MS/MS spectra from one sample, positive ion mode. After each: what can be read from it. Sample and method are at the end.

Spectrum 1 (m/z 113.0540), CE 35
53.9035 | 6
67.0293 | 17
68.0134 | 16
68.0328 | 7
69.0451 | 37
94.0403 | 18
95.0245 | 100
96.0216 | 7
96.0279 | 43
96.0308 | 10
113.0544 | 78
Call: [M+H]+ of C4H5N3O, probably Cytosine, N=c1ccnc(O)[nH]1. The selected precursor is its M+1 isotope peak. The spectrum may be mixed. Retention 189 s.

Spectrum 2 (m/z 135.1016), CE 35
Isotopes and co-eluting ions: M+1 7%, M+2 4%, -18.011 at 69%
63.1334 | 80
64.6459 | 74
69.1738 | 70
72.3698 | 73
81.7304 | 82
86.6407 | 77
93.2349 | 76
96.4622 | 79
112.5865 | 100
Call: Ion formula C6H15O3+; adduct and structure open. A better scan would help confirm this. Much of the strong signal is not assigned to this ion. Retention 189 s.

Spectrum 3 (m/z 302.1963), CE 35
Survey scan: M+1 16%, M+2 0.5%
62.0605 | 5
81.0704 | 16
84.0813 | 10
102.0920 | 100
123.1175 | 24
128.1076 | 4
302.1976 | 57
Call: [M+H]+ of C15H27NO5; best candidate, uncertain: CC1(C)CC(OC(=O)CCC(=O)O)CC(C)(C)N1CCO. Retention 190 s.
Assigned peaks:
  302.1976: precursor
  128.1076: C7H14NO+
  123.1175: C9H15+
  102.0920: C5H12NO+
  84.0813: C5H10N+
  81.0704: C6H9+
  62.0605: C2H8NO+
Possible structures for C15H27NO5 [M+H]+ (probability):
  0.65 CC1(C)CC(OC(=O)CCC(=O)O)CC(C)(C)N1CCO
  0.05 CC1(C)CC(O)CC(C)(C)N1CCOC(=O)CCC(=O)O
  0.04 CCON1C(C)(C)CC(OC(=O)CCC(=O)O)CC1(C)C
  0.03 CC(O)N1C(C)(C)CC(OC(=O)CCC(=O)O)CC1(C)C
  0.23 other

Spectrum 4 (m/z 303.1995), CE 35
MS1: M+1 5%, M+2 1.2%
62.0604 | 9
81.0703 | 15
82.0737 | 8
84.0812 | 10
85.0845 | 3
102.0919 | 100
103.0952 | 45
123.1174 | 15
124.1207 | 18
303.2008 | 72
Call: [M+H]+ of C15H27NO5; best candidate, uncertain: CC1(C)CC(OC(=O)CCC(=O)O)CC(C)(C)N1CCO. The selected precursor is its M+1 isotope peak. Retention 190 s.

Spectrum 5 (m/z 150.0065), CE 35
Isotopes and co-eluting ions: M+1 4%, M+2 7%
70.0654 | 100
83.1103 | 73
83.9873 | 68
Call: Ion formula C4H5KN3O+; adduct and structure open. Another ion of the same compound would help confirm this. Much of the strong signal is not assigned to this ion. Retention 190 s.

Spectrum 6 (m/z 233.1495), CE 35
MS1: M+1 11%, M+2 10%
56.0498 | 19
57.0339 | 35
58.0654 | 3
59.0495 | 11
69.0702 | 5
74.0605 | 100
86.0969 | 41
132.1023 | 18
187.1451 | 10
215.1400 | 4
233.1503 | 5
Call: Ion C10H21N2O4+, likely [M+H]+ of C10H20N2O4; structure open. Retention 190 s.
Assigned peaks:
  233.1503: precursor
  187.1451: C9H19N2O2+ (CH2O2 lost)
  132.1023: C6H14NO2+
  86.0969: C5H12N+
  74.0605: C3H8NO+
  69.0702: C5H9+
  59.0495: C3H7O+
  57.0339: C3H5O+
  56.0498: C3H6N+
Possible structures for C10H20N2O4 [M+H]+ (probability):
  0.30 Threonylleucine, CC(C)CC(NC(=O)C(N)C(C)O)C(=O)O
  0.10 Thr-Ile, CCC(C)C(NC(=O)C(N)C(C)O)C(=O)O
  0.60 other

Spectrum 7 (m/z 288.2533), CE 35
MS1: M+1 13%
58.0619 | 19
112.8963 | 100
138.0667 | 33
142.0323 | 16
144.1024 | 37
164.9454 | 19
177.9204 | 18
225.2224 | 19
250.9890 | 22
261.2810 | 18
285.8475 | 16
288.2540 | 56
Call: Best ion formula, uncertain: C16H34NO3+. Much of the strong signal is not assigned to this ion. Retention 191 s.

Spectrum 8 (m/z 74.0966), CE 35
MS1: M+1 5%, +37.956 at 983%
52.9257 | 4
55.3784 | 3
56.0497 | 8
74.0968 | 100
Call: Ion formula C4H12N+; adduct and structure open. A better scan would help confirm this. Retention 192 s.

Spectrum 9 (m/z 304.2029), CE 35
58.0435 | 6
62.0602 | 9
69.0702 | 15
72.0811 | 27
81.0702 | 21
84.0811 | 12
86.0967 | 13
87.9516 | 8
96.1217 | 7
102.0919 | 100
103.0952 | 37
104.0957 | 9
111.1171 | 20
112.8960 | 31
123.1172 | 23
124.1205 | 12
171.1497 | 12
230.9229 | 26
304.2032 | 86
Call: Ion C15H28NO5+, likely [M+H]+ of C15H27NO5; structure open. The selected precursor is its M+2 isotope peak. The spectrum may be mixed. Retention 192 s.

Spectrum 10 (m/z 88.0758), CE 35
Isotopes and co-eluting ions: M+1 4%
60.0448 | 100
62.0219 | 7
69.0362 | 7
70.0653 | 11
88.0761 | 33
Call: Ion C4H10NO+, likely [M+H]+ of C4H9NO; structure open. Retention 193 s.
Assigned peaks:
  88.0761: precursor
  70.0653: C4H8N+ (H2O lost)
  60.0448: C2H6NO+ (C2H4 lost)
Possible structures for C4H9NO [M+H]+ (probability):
  0.30 N-ethylacetamide, CCNC(C)=O
  0.16 Butyramide, CCCC(N)=O
  0.03 [(2S,3S)-3-methylaziridin-2-yl]methanol, CC1NC1CO (in silico)
  0.51 other

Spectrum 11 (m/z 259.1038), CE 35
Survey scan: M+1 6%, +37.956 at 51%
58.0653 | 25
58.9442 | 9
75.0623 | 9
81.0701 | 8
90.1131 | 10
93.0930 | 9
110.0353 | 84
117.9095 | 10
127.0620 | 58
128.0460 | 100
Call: [M+H]+ of C9H14N4O5, probably Acadesine, NC(=O)c1ncn(C2OC(CO)C(O)C2O)c1N. Retention 193 s.
Assigned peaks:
  128.0460: C4H6N3O2+
  127.0620: C4H7N4O+
  110.0353: C4H4N3O+
  81.0701: C6H9+
  58.0653: C3H8N+
Possible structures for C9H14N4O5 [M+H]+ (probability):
  0.82 Acadesine, NC(=O)c1ncn(C2OC(CO)C(O)C2O)c1N
  0.18 other

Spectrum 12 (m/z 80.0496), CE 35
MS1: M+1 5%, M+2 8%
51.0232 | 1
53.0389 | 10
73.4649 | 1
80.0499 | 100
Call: Ion formula C5H6N+; adduct and structure open. May be an in-source fragment. Retention 194 s.
Assigned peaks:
  80.0499: precursor
  53.0389: C4H5+ (HCN lost)
  51.0232: C4H3+ (CH3N lost)

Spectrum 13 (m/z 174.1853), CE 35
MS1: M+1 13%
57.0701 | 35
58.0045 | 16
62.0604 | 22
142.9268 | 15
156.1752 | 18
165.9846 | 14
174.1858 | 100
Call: Ion C10H24NO+, likely [M+H]+ of C10H23NO; structure open. Retention 194 s.
Assigned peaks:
  174.1858: precursor
  156.1752: C10H22N+ (H2O lost)
  62.0604: C2H8NO+
  57.0701: C4H9+
Possible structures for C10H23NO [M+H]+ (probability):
  0.44 2-(dibutylamino)ethanol, CCCCN(CCO)CCCC
  0.03 10-aminodecan-2-ol, CC(O)CCCCCCCCN (in silico)
  0.53 other

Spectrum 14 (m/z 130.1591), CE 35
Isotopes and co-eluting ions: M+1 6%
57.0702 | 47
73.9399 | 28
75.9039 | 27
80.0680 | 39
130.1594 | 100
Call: Ion formula C8H20N+; adduct and structure open. Retention 194 s.

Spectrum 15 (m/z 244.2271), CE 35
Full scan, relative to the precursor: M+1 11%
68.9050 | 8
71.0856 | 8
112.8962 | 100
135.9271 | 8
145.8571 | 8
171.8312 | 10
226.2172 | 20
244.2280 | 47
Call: Best ion formula, uncertain: C14H30NO2+. Much of the strong signal is not assigned to this ion. Retention 195 s.

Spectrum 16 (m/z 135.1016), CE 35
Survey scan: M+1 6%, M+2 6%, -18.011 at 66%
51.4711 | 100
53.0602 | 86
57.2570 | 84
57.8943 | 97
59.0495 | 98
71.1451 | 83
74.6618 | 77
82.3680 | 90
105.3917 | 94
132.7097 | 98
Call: Ion C6H15O3+, likely [M+H]+ of C6H14O3; structure open. Much of the strong signal is not assigned to this ion. Retention 195 s.

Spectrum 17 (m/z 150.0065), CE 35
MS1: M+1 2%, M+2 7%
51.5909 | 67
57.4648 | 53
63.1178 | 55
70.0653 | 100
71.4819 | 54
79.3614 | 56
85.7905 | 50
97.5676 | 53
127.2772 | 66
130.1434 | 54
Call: Ion formula C4H5KN3O+; adduct and structure open. Another ion of the same compound would help confirm this. Much of the strong signal is not assigned to this ion. Retention 195 s.

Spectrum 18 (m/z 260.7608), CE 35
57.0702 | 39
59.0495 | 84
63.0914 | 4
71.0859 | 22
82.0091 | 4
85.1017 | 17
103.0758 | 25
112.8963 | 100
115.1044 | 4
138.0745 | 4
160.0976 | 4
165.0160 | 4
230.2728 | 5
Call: No annotation. The spectrum may be mixed. Retention 196 s.

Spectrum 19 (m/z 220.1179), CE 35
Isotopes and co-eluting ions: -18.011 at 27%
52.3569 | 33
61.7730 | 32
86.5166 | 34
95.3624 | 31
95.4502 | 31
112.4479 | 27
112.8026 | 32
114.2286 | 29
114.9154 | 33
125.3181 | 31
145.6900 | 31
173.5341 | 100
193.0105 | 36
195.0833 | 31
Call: Best ion formula, uncertain: C9H18NO5+. Much of the strong signal is not assigned to this ion. Retention 196 s.

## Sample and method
Organism: Vibrio cholerae
Acquired on: Thermo Fusion Orbitrap
Study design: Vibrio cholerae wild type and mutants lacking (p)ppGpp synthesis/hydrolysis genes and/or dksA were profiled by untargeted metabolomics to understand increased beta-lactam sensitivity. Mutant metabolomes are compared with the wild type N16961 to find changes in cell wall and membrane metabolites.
Method: hilic pos
Strain: N16961 background
Material: bacterial cells
This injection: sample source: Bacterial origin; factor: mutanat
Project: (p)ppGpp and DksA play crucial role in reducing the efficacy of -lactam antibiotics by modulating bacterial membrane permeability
